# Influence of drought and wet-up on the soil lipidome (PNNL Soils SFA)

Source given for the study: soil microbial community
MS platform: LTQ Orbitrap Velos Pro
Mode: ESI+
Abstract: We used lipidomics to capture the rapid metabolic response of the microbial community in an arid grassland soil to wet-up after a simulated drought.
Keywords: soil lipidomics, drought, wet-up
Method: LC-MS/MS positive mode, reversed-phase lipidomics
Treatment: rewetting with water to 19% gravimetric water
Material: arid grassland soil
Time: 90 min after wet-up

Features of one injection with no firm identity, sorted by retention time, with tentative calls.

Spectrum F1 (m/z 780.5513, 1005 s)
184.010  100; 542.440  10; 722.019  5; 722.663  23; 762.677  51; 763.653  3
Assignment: Best ion formula, uncertain: C44H79NO8P+.

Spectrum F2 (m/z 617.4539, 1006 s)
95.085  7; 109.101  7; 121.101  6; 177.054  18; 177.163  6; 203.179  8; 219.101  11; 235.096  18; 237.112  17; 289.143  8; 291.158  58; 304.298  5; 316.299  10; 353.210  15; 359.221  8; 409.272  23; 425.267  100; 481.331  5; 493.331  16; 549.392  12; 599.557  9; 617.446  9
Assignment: Neutral losses: C5H8 to 549.392. Tentative formulas, best first: C41H61O4+ (92% of fragment height). The first would be C41H60O4 as [M+H]+. Under C41H61O4+: assigned ions: 549.392 C36H53O4+, 493.331 C32H45O4+, 481.331 C31H45O4+, 425.267 C27H37O4+, 409.272 C27H37O3+, 359.221 C22H31O4+, 353.210 C23H29O3+, 291.158 C17H23O4+, 289.143 C17H21O4+, 237.112 C13H17O4+, 235.096 C13H15O4+, 219.101 C13H15O3+, 203.179 C15H23+, 177.163 C13H21+, 177.054 C10H9O3+, 121.101 C9H13+, 109.101 C8H13+, 95.085 C7H11+.

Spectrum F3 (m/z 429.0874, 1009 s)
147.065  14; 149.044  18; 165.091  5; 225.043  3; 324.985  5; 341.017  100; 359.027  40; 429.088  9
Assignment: Likely siloxane background ion. Confidence 0.95.

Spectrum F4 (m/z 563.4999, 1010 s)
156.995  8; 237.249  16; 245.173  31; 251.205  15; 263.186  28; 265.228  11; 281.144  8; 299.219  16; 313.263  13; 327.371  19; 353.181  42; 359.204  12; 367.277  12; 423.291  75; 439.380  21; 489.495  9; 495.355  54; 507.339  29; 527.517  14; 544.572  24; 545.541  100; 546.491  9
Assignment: The ion is C36H67O4+. This scan alone may not settle the call. Some main peaks are unassigned, so the spectrum may be mixed.

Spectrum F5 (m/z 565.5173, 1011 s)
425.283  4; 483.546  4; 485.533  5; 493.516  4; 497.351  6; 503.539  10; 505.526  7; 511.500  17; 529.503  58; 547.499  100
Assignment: Best ion formula, uncertain: C36H69O4+.

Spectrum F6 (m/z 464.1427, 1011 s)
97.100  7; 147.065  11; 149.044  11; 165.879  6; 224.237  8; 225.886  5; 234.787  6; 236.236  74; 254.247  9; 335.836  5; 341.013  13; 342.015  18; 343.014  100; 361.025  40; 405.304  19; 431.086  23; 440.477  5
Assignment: Small ions: 149.044 C5H9O5+, 147.065 C6H11O4+.

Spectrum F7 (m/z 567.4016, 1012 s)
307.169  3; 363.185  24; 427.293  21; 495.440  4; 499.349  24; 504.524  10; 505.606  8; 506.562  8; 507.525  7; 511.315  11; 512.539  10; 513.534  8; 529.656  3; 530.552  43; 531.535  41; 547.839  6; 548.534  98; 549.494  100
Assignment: The ion is C36H55O5+. This scan alone may not settle the call. Some main peaks are unassigned, so the spectrum may be mixed.

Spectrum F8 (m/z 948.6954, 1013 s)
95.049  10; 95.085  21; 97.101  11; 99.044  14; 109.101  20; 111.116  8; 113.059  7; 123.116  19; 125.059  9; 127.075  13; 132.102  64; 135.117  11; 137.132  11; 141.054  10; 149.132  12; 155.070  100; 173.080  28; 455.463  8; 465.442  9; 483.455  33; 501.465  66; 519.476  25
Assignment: Small ions: 155.070 C8H11O3+, 149.132 C11H17+, 141.054 C7H9O3+, 137.132 C10H17+, 135.117 C10H15+, 132.102 C6H14NO2+, 127.075 C7H11O2+, 125.059 C7H9O2+, 123.116 C9H15+, 111.116 C8H15+, 109.101 C8H13+, 99.044 C5H7O2+, 97.101 C7H13+, 95.085 C7H11+, 95.049 C6H7O+.

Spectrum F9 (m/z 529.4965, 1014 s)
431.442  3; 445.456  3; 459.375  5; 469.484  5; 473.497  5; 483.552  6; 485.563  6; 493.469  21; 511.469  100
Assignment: Best ion formula, uncertain: C36H65O2+. This scan alone may not settle the call. Some main peaks are unassigned, so the spectrum may be mixed.

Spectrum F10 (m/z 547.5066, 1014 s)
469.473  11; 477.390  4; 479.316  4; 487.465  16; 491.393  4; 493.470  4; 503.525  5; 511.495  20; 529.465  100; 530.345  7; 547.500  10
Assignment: Best ion formula, uncertain: C36H67O3+. This scan alone may not settle the call. Some main peaks are unassigned, so the spectrum may be mixed.

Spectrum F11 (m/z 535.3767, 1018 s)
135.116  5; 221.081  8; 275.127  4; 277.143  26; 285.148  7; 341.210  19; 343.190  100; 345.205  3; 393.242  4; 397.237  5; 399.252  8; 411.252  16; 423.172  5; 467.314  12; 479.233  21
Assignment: Best ion formula, uncertain: C35H51O4+. Class: Prenol lipids. Confidence 0.76.
Peak formulas, by exact mass: 135.116: C10H15+ | 221.081: C12H13O4+ | 277.143: C16H21O4+ | 285.148: C18H21O3+ | 341.210: C22H29O3+ | 343.190: C21H27O4+ | 397.237: C25H33O4+ | 399.252: C25H35O4+ | 411.252: C26H35O4+ | 467.314: C30H43O4+ (C5H8 lost)

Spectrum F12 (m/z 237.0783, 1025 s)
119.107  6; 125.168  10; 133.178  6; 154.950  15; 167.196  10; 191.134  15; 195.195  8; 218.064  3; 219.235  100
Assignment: Best ion formula, uncertain: C12H14ClN2O+. This scan alone may not settle the call. Some main peaks are unassigned, so the spectrum may be mixed.

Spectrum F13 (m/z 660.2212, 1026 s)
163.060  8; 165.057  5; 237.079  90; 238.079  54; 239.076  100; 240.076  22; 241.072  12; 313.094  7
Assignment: Unknown.

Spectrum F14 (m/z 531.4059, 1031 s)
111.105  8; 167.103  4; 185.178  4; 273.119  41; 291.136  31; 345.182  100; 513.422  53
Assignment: Best ion formula, uncertain: C30H59O5S+. This scan alone may not settle the call. Some main peaks are unassigned, so the spectrum may be mixed.

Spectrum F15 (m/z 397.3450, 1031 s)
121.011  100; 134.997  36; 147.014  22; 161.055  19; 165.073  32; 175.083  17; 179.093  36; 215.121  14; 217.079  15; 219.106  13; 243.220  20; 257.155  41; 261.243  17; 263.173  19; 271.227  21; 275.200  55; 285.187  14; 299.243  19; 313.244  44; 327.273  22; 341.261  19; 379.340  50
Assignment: Best ion formula, uncertain: C28H45O+. This scan alone may not settle the call. Some main peaks are unassigned, so the spectrum may be mixed.

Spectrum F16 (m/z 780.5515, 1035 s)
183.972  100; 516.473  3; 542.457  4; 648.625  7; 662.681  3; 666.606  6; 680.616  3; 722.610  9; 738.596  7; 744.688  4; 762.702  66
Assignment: Best ion formula, uncertain: C44H79NO8P+. This scan alone may not settle the call. Some main peaks are unassigned, so the spectrum may be mixed.

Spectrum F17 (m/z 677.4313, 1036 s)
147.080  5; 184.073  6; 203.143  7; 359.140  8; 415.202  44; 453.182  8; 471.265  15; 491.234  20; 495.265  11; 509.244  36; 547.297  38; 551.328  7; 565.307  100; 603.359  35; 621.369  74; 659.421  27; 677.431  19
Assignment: Best ion formula, uncertain: C42H62O5P+. Confidence 0.51.
Peak formulas, by exact mass: 147.080: C10H11O+ | 203.143: C14H19O+ | 359.140: C20H24O4P+ | 415.202: C24H32O4P+ | 453.182: C26H30O5P+ | 471.265: C28H40O4P+ | 491.234: C30H36O4P+ | 495.265: C30H40O4P+ | 509.244: C30H38O5P+ | 547.297: C34H44O4P+ | 551.328: C34H48O4P+ | 565.307: C34H46O5P+ | 603.359: C38H52O4P+ (C4H10O lost) | 621.369: C38H54O5P+ (C4H8 lost) | 659.421: C42H60O4P+ (H2O lost) | 677.431: C42H62O5P+ precursor

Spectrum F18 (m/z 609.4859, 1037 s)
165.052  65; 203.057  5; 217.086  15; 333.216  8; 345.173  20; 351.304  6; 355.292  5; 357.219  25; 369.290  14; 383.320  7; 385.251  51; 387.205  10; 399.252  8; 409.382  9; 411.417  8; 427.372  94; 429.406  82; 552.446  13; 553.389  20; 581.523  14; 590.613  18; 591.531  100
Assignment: Best ion formula, uncertain: C40H65O4+. Some main peaks are unassigned, so the spectrum may be mixed.

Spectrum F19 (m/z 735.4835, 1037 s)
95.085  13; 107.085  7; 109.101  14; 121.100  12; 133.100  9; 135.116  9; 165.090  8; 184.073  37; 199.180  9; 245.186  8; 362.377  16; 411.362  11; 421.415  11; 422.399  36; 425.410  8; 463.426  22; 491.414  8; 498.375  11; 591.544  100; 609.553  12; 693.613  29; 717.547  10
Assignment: Small ions: 135.116 C10H15+, 133.100 C10H13+, 121.100 C9H13+, 109.101 C8H13+, 107.085 C8H11+, 95.085 C7H11+.

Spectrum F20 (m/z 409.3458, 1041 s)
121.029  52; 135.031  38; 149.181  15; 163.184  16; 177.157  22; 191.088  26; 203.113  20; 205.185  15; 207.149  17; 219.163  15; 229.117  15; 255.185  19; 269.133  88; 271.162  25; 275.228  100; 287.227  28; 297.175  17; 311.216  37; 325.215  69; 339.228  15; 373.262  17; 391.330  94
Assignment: The ion is C29H45O+. This scan alone may not settle the call. Some main peaks are unassigned, so the spectrum may be mixed.

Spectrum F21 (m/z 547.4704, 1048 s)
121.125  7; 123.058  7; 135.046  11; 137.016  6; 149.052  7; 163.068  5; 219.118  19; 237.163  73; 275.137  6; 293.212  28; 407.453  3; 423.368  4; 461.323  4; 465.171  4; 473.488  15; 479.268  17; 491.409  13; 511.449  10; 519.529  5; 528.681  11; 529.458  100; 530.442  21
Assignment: Best ion formula, uncertain: C35H63O4+. Confidence 0.80.
Peak formulas, by exact mass: 237.163: C18H21+ | 491.409: C31H55O4+ (C4H8 lost) | 511.449: C35H59O2+ (2 H2O lost) | 529.458: C35H61O3+ (H2O lost)

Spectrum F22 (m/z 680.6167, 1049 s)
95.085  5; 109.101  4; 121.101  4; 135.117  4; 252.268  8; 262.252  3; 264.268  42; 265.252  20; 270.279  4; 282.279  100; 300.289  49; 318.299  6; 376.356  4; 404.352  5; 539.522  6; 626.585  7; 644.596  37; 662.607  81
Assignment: Probably Cer 42:2;O4, C42H81NO5, as [M+H]+. Confidence 0.78.
Peak formulas, by exact mass: 95.085: C7H11+ | 109.101: C8H13+ | 121.101: C9H13+ | 252.268: C17H34N+ | 264.268: C18H34N+ | 265.252: C18H33O+ | 270.279: C17H36NO+ | 282.279: C18H36NO+ | 300.289: C18H38NO2+ | 318.299: C18H40NO3+ | 376.356: C25H46NO+ | 626.585: C42H76NO2+ (3 H2O lost) | 644.596: C42H78NO3+ (2 H2O lost) | 662.607: C42H80NO4+ (H2O lost)
